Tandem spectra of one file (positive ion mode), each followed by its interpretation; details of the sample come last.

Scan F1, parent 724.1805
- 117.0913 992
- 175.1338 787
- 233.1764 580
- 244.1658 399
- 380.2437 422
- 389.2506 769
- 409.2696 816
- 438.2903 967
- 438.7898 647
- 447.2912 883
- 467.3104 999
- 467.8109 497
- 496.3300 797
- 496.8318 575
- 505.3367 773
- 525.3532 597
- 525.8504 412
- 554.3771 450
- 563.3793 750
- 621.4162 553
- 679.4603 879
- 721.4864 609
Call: Not annotated. Retention time: 9.5 min.

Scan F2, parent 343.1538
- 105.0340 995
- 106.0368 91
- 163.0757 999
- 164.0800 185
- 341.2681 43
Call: Tentatively Di(propylene glycol) dibenzoate, CC(COCC(C)OC(=O)c1ccccc1)OC(=O)c1ccccc1 (C20H22O5, [M+H]+). Class: Benzene and substituted derivatives. (p = 0.61). Retention time: 9.0 min.
Ranked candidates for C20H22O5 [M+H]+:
  Di(propylene glycol) dibenzoate, CC(COCC(C)OC(=O)c1ccccc1)OC(=O)c1ccccc1 61%
  2-(2-benzoyloxypropoxy)propyl benzoate, CC(COC(=O)c1ccccc1)OCC(C)OC(=O)c1ccccc1 11%
  3-(3-benzoyloxypropoxy)propyl benzoate, O=C(OCCCOCCCOC(=O)c1ccccc1)c1ccccc1 10%
  2-(1-benzoyloxypropan-2-yloxy)propyl benzoate, CC(COC(=O)c1ccccc1)OC(C)COC(=O)c1ccccc1 9%
  other 9%
Peak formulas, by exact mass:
  105.0340 C7H5O+
  163.0757 C10H11O2+

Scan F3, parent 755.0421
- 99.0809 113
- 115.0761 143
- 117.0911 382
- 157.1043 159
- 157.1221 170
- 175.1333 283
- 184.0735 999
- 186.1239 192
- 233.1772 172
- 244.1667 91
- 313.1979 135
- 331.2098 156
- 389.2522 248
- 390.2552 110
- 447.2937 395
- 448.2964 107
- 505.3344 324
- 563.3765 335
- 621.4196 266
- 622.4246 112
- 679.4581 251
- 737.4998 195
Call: Low-mass fragments fit 115.0761 C6H11O2+, 99.0809 C6H11O+. Retention time: 9.5 min.

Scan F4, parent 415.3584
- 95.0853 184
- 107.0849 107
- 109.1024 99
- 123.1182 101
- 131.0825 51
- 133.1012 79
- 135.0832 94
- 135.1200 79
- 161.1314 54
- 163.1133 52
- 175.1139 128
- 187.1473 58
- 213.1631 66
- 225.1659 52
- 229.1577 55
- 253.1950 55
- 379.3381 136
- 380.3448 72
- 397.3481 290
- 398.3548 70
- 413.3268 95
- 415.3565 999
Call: The ion is C28H47O2+. A better scan would help confirm this. Retention time: 9.2 min.

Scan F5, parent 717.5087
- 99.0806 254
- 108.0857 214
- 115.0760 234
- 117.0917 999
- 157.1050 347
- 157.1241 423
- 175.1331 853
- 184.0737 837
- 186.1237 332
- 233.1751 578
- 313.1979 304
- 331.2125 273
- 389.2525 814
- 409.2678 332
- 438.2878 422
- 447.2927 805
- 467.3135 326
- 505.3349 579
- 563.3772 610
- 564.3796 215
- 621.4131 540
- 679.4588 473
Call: Low-mass fragments fit 117.0917 C6H13O2+, 115.0760 C6H11O2+. Retention time: 9.2 min.

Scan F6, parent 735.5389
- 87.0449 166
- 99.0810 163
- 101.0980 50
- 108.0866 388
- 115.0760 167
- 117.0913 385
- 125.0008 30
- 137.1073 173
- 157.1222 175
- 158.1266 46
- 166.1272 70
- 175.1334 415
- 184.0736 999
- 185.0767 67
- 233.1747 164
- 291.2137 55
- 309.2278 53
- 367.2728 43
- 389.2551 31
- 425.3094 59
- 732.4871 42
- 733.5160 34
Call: Tentative composition C42H76N2O6P+. A better scan would help confirm this. (p = 0.61). Retention time: 9.5 min.
Peak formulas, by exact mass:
  87.0449 C4H7O2+
  99.0810 C6H11O+
  115.0760 C6H11O2+
  117.0913 C6H13O2+
  137.1073 C8H13N2+
  157.1222 C9H17O2+
  175.1334 C9H19O3+
  184.0736 C5H15NO4P+

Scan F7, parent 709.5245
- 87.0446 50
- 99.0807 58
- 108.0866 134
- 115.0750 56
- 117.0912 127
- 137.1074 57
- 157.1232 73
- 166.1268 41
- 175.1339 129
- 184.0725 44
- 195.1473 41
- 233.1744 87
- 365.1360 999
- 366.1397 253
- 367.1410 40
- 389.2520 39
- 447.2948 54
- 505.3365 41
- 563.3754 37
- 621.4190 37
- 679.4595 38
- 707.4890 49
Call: Low-mass fragments fit 157.1232 C9H17O2+, 137.1074 C8H13N2+, 87.0446 C4H7O2+. Retention time: 9.6 min.

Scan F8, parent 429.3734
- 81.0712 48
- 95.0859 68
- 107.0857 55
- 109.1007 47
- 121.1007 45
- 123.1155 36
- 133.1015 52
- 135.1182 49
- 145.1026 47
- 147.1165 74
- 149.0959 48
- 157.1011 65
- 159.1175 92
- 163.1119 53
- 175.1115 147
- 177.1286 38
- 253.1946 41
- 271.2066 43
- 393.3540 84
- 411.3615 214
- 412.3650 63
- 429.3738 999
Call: [M+H]+ of C29H48O2; a weak lead is CCC(CCC(C)C1CCC2C3C(=O)C=C4CC(O)CCC4(C)C3CCC12C)C(C)C or something close to it. Class: Steroids and steroid derivatives. (p = 0.51). Retention time: 9.4 min.
Ranked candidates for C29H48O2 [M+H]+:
  CCC(CCC(C)C1CCC2C3C(=O)C=C4CC(O)CCC4(C)C3CCC12C)C(C)C 24%
  6alpha-hydroxystigmast-4-en-3-one, CCC(CCC(C)C1CCC2C3CC(O)C4=CC(=O)CCC4(C)C3CCC12C)C(C)C 10%
  CCC(CCC(C)C1CCC2C3C(C=O)=C4CC(O)CCC4(C)C3CCC12C)C(C)C 5%
  other 61%
Peak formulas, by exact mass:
  95.0859 C7H11+
  107.0857 C8H11+
  109.1007 C8H13+
  121.1007 C9H13+
  133.1015 C10H13+
  147.1165 C11H15+
  149.0959 C10H13O+
  157.1011 C12H13+
  159.1175 C12H15+
  163.1119 C11H15O+
  175.1115 C12H15O+
  177.1286 C12H17O+
  271.2066 C19H27O+
  393.3540 C29H45+ (2 H2O lost)
  411.3615 C29H47O+ (H2O lost)
  429.3738 C29H49O2+ precursor

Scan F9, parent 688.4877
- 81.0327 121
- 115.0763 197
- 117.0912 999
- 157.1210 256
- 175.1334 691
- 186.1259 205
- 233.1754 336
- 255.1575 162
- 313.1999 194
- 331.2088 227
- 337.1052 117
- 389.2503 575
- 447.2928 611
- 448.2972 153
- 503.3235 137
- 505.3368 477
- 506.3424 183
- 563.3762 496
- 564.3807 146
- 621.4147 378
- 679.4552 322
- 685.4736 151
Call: Low-mass fragments fit 115.0763 C6H11O2+. Retention time: 9.0 min.

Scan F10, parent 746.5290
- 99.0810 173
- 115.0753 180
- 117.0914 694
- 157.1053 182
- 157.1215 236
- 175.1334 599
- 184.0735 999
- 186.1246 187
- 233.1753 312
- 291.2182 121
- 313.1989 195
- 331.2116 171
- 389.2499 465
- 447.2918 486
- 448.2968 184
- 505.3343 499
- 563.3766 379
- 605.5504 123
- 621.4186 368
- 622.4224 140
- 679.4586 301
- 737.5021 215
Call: Low-mass fragments fit 99.0810 C6H11O+. Retention time: 9.4 min.

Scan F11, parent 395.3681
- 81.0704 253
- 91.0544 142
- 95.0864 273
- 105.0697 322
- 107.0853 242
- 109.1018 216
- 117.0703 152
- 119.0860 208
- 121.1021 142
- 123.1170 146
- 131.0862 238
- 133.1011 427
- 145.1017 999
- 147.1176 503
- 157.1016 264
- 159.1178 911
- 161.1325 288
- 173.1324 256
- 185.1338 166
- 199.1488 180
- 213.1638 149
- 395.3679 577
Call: Tentative composition C29H47+. (p = 0.88). Retention time: 9.3 min.
Ranked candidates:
  Ikshusterol, CCC(CCC(C)C1CCC2C3C(O)C=C4CC(O)CCC4(C)C3CCC12C)C(C)C as [M+H-2H2O]+ 19%
  Stigmast-4-ene-3,6-diol, CCC(CCC(C)C1CCC2C3CC(O)C4=CC(O)CCC4(C)C3CCC12C)C(C)C as [M+H-2H2O]+ 4%
  CCC(CCC(C)C1CCC2C3C=CC4=CC=CCC4(C)C3CCC12C)C(C)C as [M+H]+ 4%
  other 73%
Peak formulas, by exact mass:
  81.0704 C6H9+
  91.0544 C7H7+
  95.0864 C7H11+
  105.0697 C8H9+
  107.0853 C8H11+
  109.1018 C8H13+
  117.0703 C9H9+
  119.0860 C9H11+
  121.1021 C9H13+
  123.1170 C9H15+
  131.0862 C10H11+
  133.1011 C10H13+
  145.1017 C11H13+
  147.1176 C11H15+
  157.1016 C12H13+
  159.1178 C12H15+
  161.1325 C12H17+
  173.1324 C13H17+
  185.1338 C14H17+
  199.1488 C15H19+
  213.1638 C16H21+
  395.3679 C29H47+ precursor

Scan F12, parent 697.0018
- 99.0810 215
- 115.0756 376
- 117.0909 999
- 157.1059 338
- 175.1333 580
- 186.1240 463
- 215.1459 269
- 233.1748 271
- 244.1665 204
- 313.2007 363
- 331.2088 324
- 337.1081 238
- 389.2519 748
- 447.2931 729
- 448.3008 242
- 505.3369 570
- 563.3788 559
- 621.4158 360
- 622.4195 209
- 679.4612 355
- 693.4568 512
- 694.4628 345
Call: Low-mass fragments fit 99.0810 C6H11O+. Retention time: 9.1 min.

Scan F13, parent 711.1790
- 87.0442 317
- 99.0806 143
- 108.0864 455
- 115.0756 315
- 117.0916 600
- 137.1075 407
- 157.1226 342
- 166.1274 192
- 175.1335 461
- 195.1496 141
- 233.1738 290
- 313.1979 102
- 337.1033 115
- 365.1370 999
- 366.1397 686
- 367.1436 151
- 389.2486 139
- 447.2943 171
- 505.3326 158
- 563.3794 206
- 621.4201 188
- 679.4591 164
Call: Low-mass fragments fit 137.1075 C8H13N2+, 117.0916 C6H13O2+, 87.0442 C4H7O2+. Retention time: 9.4 min.

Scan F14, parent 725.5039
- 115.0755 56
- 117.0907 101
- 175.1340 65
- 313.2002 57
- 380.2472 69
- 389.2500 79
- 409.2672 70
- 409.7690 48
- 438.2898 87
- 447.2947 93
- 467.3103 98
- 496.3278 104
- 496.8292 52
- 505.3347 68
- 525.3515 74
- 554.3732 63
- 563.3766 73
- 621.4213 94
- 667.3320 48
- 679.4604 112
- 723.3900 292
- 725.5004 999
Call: Precursor loses C2H6O to 679.4604. Retention time: 9.4 min.

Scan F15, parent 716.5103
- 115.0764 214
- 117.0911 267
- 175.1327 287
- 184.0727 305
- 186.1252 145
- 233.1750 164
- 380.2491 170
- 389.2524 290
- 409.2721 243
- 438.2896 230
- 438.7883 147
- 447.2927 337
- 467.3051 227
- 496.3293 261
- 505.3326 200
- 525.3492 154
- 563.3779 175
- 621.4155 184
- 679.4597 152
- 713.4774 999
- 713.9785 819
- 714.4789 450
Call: Low-mass fragments fit 115.0764 C6H11O2+. Retention time: 9.4 min.

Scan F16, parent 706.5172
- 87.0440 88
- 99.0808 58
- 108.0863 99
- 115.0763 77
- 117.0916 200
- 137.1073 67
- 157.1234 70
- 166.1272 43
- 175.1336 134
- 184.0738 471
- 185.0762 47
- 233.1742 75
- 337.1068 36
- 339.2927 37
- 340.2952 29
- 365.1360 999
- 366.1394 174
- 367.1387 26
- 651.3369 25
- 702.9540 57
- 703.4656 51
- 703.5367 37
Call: Low-mass fragments fit 157.1234 C9H17O2+, 137.1073 C8H13N2+, 117.0916 C6H13O2+, 115.0763 C6H11O2+, 87.0440 C4H7O2+. Retention time: 9.2 min.

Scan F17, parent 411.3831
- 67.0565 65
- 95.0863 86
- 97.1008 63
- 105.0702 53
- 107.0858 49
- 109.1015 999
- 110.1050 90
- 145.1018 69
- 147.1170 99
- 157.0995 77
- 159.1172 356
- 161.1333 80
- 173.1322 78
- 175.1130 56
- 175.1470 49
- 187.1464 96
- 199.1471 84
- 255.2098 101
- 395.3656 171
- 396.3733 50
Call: C26H51O3+; most likely C26H50O3 as [M+H]+. No structure assigned. A better scan would help confirm this. (p = 0.86). Retention time: 9.3 min.
Peak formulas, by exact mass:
  95.0863 C7H11+
  97.1008 C7H13+
  105.0702 C8H9+
  107.0858 C8H11+
  109.1015 C8H13+
  145.1018 C11H13+
  147.1170 C11H15+
  159.1172 C12H15+
  161.1333 C12H17+
  173.1322 C13H17+

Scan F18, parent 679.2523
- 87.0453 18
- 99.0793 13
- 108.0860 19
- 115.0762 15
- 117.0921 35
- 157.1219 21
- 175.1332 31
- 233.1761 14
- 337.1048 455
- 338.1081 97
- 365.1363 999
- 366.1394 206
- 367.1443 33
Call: Formula candidates: C38H40NaO10+, score 0.11. Retention time: 9.0 min.

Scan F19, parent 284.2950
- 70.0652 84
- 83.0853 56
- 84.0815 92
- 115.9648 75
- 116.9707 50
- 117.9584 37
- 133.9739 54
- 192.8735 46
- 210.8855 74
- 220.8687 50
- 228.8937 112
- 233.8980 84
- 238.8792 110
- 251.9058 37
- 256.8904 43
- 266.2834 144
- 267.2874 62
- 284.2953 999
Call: C18H38NO+; most likely C18H37NO as [M+H]+. No structure assigned. Retention time: 9.4 min.

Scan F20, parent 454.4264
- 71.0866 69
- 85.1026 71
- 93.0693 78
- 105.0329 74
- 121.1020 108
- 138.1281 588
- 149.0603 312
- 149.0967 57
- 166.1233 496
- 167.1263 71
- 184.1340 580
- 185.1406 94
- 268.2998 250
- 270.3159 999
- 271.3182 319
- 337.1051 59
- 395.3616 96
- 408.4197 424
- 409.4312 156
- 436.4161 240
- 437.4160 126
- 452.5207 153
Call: [M+H]+ of C28H55NO3; a weak lead is 10-(octadecylamino)-10-oxodecanoic acid, CCCCCCCCCCCCCCCCCCNC(=O)CCCCCCCCC(=O)O or something close to it. Class: Fatty Acyls. (p = 0.67). Retention time: 9.2 min.
Ranked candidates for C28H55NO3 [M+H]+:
  10-(octadecylamino)-10-oxodecanoic acid, CCCCCCCCCCCCCCCCCCNC(=O)CCCCCCCCC(=O)O 67%
  other 33%
Peak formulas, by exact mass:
  71.0866 C5H11+
  93.0693 C7H9+
  105.0329 C7H5O+
  121.1020 C9H13+
  138.1281 C9H16N+
  149.0967 C10H13O+
  166.1233 C10H16NO+
  184.1340 C10H18NO2+
  268.2998 C18H38N+
  270.3159 C18H40N+
  408.4197 C27H54NO+ (CH2O2 lost)
  436.4161 C28H54NO2+ (H2O lost)

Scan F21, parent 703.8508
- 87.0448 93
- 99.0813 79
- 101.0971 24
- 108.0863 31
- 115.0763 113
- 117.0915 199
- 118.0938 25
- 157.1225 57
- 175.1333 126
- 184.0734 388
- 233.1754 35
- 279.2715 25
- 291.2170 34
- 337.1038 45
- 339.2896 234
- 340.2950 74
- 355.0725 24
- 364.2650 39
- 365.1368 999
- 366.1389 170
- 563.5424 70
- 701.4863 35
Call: Low-mass fragments fit 117.0915 C6H13O2+, 115.0763 C6H11O2+, 99.0813 C6H11O+, 87.0448 C4H7O2+. Retention time: 9.6 min.

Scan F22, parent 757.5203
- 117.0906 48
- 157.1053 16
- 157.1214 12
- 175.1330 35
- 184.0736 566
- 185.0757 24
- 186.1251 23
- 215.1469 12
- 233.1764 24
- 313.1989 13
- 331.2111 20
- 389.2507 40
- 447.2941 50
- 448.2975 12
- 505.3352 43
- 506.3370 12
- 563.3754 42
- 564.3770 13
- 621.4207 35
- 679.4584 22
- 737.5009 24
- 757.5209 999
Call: Tentative composition C42H75N2NaO6P+. Another ion of the same compound would help confirm this. (p = 0.62). Retention time: 9.4 min.
Peak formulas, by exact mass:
  117.0906 C6H13O2+
  175.1330 C9H19O3+
  186.1251 C11H17NNa+
  389.2507 C27H33O2+
  447.2941 C20H45N2NaO5P+
  505.3352 C23H51N2NaO6P+
  757.5209 C42H75N2NaO6P+ precursor

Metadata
Source: Homo sapiens
Acquired on: maXis
Preparation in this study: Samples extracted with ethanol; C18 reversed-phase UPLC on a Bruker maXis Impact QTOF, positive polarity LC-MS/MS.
Material: oral cavity swab
Clinical group: healthy late preterm infant
Method: C18 RP-UPLC maXis Impact positive mode
Tags: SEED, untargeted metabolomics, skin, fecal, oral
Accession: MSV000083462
